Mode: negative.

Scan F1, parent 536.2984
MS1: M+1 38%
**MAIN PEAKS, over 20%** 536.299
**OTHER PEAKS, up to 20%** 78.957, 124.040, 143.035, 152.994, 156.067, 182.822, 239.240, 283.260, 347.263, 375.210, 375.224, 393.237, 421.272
Ion C25H47NO9P-, likely [M-H]- of C25H48NO9P; structure open. RT 0.9 min. Energy setting: 30.

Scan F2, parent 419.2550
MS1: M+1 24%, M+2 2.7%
**MAIN PEAKS, over 20%** 283.264 [C18H35O2-]
**OTHER PEAKS, up to 20%** 152.994 [C3H6O5P-]
Best ion formula, uncertain: C21H40O6P-. Estimated probability 0.67. RT 0.9 min. Energy setting: 30.
Possible structures for C21H41O6P [M-H]- (probability): CPA(18:0/0:0), CCCCCCCCCCCCCCCCCC(=O)OCC1COP(=O)(O)O1: 0.46; not listed: 0.54

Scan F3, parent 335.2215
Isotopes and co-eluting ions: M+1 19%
**MAIN PEAKS, over 20%** 78.920, 83.049 [C5H7O-], 109.067 [C7H9O-], 111.044 [C6H7O2-], 135.118 [C10H15-], 147.082 [C10H11O-], 163.148 [C12H19-], 179.143 [C12H19O-], 184.133, 317.208
**OTHER PEAKS, up to 20%** 43.019 [C2H3O-], 57.037, 59.015 [C2H3O2-], 80.917, 97.067 [C6H9O-], 121.060, 127.080, 139.116, 169.086 [C9H13O3-], 273.219 [C19H29O- (loss of CH2O3)], 293.211 [C18H29O3- (loss of C2H2O)], 299.202 [C20H27O2- (loss of 2 H2O)]
Best ion formula, uncertain: C20H31O4-. Estimated probability 0.84. RT 0.9 min. Energy setting: 30.

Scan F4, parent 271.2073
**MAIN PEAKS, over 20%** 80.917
Best ion formula, uncertain: C19H27O-. Another ion of the same compound would help confirm this. Much of the strong signal is not assigned to this ion. The spectrum may be mixed. RT 0.9 min. Energy setting: 30.

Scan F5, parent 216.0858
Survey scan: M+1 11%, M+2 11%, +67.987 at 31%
**MAIN PEAKS, over 20%** 42.001, 45.035 [C2H5O-], 68.051 [C4H6N-], 82.067 [C5H8N-]
**OTHER PEAKS, up to 20%** 43.019 [C2H3O-], 66.037 [C4H4N-], 80.916
Ion C9H14NO5-, likely [M-H]- of C9H15NO5; structure open. Class: Carboxylic acids and derivatives. Estimated probability 0.86. RT 0.9 min. Energy setting: 30.

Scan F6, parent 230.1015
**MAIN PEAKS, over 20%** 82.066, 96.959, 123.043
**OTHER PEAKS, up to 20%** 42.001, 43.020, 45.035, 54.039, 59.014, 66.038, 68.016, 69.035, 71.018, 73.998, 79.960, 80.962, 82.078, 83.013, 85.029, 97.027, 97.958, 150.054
Composition C10H16NO5-; not identified further. A better scan would help confirm this. Much of the strong signal is not assigned to this ion. RT 0.9 min. Energy setting: 30.

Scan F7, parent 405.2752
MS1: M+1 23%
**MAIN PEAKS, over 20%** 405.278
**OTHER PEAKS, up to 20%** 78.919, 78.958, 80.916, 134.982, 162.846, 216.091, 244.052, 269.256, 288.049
Best ion formula, uncertain: C21H42O5P-. A better scan would help confirm this. RT 0.9 min. Energy setting: 30.

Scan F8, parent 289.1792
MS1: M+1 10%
**MAIN PEAKS, over 20%** 72.994 [C2HO3-], 100.003, 135.023
**OTHER PEAKS, up to 20%** 41.005, 45.036 [C2H5O-], 59.013 [C2H3O2-], 78.924, 80.916, 83.056, 112.042, 121.104, 133.103, 135.122, 149.093, 150.022, 161.133 [C12H17-], 185.008, 187.114 [C13H15O-]
Tentatively the lipid FA 18:5;O (C18H26O3, [M-H]-). A better scan would help confirm this. Estimated probability 0.72. RT 0.9 min. Energy setting: 30.

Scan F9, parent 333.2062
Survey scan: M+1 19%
**MAIN PEAKS, over 20%** 109.068, 121.042, 161.132 [C12H17-], 271.198
**OTHER PEAKS, up to 20%** 57.035 [C3H5O-], 59.016 [C2H3O2-], 67.058, 85.033, 97.031 [C5H5O2-], 107.085 [C8H11-], 123.084, 133.098, 137.060 [C8H9O2-], 141.091 [C8H13O2-], 143.067, 151.080, 163.112 [C11H15O-], 179.141, 195.100 [C11H15O3-], 199.107, 228.999, 315.210
Best ion formula, uncertain: C20H29O4-. Estimated probability 0.87. RT 0.9 min. Energy setting: 30.

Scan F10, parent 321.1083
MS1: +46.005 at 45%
**MAIN PEAKS, over 20%** 66.001, 78.921, 80.916, 87.007, 108.007, 112.041 [C5H6NO2-], 154.051 [C7H8NO3-], 172.040 [C10H6NO2-], 215.043, 219.064, 231.081, 275.062
**OTHER PEAKS, up to 20%** 41.998 [CNO-], 144.047 [C9H6NO-], 150.055 [C8H8NO2-], 153.045, 180.067 [C9H10NO3-], 221.080 [C12H13O4-], 234.080, 257.053, 273.088 [C14H13N2O4- (loss of CH4O2)], 303.236
Best ion formula, uncertain: C15H17N2O6-. Estimated probability 0.52. RT 0.9 min. Energy setting: 30.
Possible structures for C15H18N2O6 [M-H]- (probability): CCOC(=O)C(=CNc1ccc(C)c([N+](=O)[O-])c1)C(=O)OCC: 0.14; CCOC(=O)C(=CNc1cc(C)ccc1[N+](=O)[O-])C(=O)OCC: 0.04; not listed: 0.82

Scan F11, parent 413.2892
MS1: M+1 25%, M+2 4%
**MAIN PEAKS, over 20%** 241.181 [C14H25O3-], 293.176, 321.244 [C20H33O3- (loss of C3H8O3)], 325.202 [C18H29O5- (loss of C5H12O)], 345.243 [C22H33O3- (loss of CH8O3)]
**OTHER PEAKS, up to 20%** 141.090, 167.142 [C11H19O-], 169.122 [C10H17O2-], 211.133 [C12H19O3-], 239.164 [C14H23O3-], 249.186 [C16H25O2-], 255.160 [C14H23O4-], 265.182 [C16H25O3-], 275.165, 281.210 [C17H29O3-], 283.229 [C17H31O3-], 301.254, 333.241 [C21H33O3- (loss of C2H8O3)], 363.253 [C22H35O4- (loss of CH6O2)]
Best ion formula, uncertain: C23H41O6-. Estimated probability 0.59. RT 0.9 min. Energy setting: 30.

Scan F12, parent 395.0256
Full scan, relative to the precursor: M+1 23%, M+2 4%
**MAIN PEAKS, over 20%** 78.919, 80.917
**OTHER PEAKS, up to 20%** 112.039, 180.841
Likely inorganic or metal-containing ion. Estimated probability 0.80. RT 0.9 min. Energy setting: 30.

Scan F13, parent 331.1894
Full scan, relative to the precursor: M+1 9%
**MAIN PEAKS, over 20%** 45.036 [C2H5O-], 71.015 [C3H3O2-], 89.025 [C3H5O3-], 97.029 [C5H5O2-], 99.931, 113.022, 116.932, 143.033 [C6H7O4-], 143.042, 175.114 [C12H15O-]
**OTHER PEAKS, up to 20%** 43.019 [C2H3O-], 57.037, 78.920, 81.035 [C5H5O-], 98.033, 117.022, 125.027, 149.111, 170.044, 229.001
Composition C20H27O4-; not identified further. A better scan would help confirm this. Estimated probability 0.91. RT 0.9 min. Energy setting: 30.

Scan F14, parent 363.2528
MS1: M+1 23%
**MAIN PEAKS, over 20%** 78.919, 97.029 [C5H5O2-], 155.105, 161.131, 179.144 [C12H19O-], 183.101 [C10H15O3-], 197.116 [C11H17O3-], 223.140, 301.210, 301.250 [C21H33O- (loss of CH2O3)], 327.232 [C22H31O2- (loss of 2 H2O)], 345.241 [C22H33O3- (loss of H2O)], 363.249
**OTHER PEAKS, up to 20%** 59.016, 69.035 [C4H5O-], 80.917, 80.965, 151.111 [C10H15O-], 153.130 [C10H17O-], 163.113 [C11H15O-], 167.109 [C10H15O2-], 179.111
Ion C22H35O4-, likely [M-H]- of C22H36O4; structure open. Estimated probability 0.94. RT 0.9 min. Energy setting: 30.

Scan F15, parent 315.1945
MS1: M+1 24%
**MAIN PEAKS, over 20%** 161.134 [C12H17-]
**OTHER PEAKS, up to 20%** 57.034 [C3H5O-], 59.017, 109.067 [C7H9O-], 119.050, 121.104, 146.076, 149.096 [C10H13O-], 159.114, 161.097 [C11H13O-], 203.148, 217.160, 243.177, 253.191, 271.206 [C19H27O- (loss of CO2)]
Best ion formula, uncertain: C20H27O3-. A better scan would help confirm this. Estimated probability 0.85. RT 0.9 min. Energy setting: 30.
Possible structures for C20H28O3 [M-H]- (probability): 15-deoxy-PGJ2, CCCCCC=CC=C1C(=O)C=CC1CC=CCCCC(=O)O: 0.06; 15-deoxy-Delta(12,14)-prostaglandin A2, CCCCCC=CC=C1C=CC(=O)C1CC=CCCCC(=O)O: 0.04; not listed: 0.90

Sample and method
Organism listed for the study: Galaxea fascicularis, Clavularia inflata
MS platform: ABI Sciex 6600 TripleTOF
Treatment: control (27 °C)
Method: HILIC, negative mode
Material: whole coral holobiont
Time: 72 h
This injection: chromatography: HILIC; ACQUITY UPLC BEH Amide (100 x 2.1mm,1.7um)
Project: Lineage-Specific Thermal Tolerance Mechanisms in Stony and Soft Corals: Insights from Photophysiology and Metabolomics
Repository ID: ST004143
